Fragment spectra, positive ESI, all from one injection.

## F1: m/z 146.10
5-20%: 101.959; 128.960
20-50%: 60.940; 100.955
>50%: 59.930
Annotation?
Reads as inorganic or metal-containing ion. A better scan would help confirm this. (p = 0.78). RT 776 s.

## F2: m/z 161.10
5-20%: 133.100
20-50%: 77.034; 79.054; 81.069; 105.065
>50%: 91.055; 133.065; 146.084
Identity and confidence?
No formula scored well. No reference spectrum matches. RT 776 s.

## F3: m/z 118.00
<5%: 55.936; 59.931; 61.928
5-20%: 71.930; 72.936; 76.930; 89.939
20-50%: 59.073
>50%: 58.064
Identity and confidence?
Reads as inorganic or metal-containing ion. A better scan would help confirm this. (p = 0.78). RT 776 s.

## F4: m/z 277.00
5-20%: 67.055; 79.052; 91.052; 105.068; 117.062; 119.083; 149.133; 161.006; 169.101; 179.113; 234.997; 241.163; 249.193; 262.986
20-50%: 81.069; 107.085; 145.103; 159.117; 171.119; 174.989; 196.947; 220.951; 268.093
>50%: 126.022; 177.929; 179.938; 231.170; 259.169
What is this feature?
No formula scored well. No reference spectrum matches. RT 776 s.

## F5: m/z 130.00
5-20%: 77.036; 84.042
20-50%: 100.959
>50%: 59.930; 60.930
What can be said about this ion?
Reads as inorganic or metal-containing ion. A better scan would help confirm this. (p = 0.78). RT 776 s.

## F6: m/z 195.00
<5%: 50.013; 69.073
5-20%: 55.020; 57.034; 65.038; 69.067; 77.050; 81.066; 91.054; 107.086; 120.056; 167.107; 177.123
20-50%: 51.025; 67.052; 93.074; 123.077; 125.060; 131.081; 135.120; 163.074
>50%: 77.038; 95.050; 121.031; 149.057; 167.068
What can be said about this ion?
No formula scored well. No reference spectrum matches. RT 776 s.

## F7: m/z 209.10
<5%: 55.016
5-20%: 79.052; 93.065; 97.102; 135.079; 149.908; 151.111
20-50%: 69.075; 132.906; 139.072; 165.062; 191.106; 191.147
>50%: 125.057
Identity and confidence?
Reads as inorganic or metal-containing ion. A better scan would help confirm this. (p = 0.78). RT 777 s.

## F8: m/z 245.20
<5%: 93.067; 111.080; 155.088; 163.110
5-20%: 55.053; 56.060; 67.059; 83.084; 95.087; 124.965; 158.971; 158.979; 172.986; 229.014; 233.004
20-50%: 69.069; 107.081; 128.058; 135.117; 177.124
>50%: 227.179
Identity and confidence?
Reads as inorganic or metal-containing ion. A better scan would help confirm this. (p = 0.78). RT 777 s.

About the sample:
Species: Mus musculus
Mass spectrometer: ABI Sciex 5600 TripleTOF
Preparation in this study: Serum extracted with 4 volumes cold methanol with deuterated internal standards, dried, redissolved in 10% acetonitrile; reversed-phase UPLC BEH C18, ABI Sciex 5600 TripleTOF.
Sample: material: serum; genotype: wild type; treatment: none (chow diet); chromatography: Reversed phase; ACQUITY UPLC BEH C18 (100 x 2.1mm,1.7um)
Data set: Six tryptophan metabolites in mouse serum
